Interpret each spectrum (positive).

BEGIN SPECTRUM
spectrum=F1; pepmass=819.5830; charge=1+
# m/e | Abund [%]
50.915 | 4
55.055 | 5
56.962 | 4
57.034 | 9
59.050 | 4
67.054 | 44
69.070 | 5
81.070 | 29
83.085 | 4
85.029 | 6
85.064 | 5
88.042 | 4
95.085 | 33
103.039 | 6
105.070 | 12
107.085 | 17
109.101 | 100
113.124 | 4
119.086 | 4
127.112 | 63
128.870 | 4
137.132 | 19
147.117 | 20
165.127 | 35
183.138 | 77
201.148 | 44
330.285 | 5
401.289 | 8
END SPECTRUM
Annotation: Ion formula probably C44H83O13+. This ion alone may not settle the call. Eluted at 9.0 min.

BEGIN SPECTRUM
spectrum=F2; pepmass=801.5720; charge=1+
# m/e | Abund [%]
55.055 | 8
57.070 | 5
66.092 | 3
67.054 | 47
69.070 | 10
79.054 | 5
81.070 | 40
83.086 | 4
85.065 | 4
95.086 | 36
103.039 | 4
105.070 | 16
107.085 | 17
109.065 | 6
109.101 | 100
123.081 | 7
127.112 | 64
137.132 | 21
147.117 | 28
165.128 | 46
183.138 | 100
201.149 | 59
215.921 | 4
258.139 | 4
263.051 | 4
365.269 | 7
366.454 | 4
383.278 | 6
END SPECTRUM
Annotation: Low-mass fragments fit 109.101 C8H13+, 81.070 C6H9+, 67.054 C5H7+. Eluted at 8.9 min.

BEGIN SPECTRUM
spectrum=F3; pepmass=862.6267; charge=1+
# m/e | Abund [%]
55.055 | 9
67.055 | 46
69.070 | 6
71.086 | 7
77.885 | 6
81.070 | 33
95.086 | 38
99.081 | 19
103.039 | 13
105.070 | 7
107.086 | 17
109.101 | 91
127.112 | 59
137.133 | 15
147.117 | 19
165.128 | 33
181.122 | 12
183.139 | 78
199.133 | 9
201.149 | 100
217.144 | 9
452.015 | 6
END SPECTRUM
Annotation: Low-mass fragments fit 109.101 C8H13+, 95.086 C7H11+, 67.055 C5H7+. Eluted at 8.9 min.

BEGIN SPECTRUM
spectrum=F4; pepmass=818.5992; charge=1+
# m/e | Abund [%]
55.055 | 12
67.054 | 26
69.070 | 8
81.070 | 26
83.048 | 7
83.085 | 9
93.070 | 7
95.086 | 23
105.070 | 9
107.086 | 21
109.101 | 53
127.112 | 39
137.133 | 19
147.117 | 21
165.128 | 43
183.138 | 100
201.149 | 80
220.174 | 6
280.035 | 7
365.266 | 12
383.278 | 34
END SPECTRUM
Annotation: Low-mass fragments fit 165.128 C11H17O+, 127.112 C8H15O+, 109.101 C8H13+. Eluted at 9.1 min.

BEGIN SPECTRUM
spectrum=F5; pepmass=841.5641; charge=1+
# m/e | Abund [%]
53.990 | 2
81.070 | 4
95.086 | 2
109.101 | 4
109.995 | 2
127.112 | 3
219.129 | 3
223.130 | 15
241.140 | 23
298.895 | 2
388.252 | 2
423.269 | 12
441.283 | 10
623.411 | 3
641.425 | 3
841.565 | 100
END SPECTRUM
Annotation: Likely formula C44H82O13 ([M+Na]+, ion C44H82NaO13+). This ion alone may not settle the call. Eluted at 8.9 min.

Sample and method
Sample origin: Mus musculus
Mass spectrometer: Q Exactive
Title: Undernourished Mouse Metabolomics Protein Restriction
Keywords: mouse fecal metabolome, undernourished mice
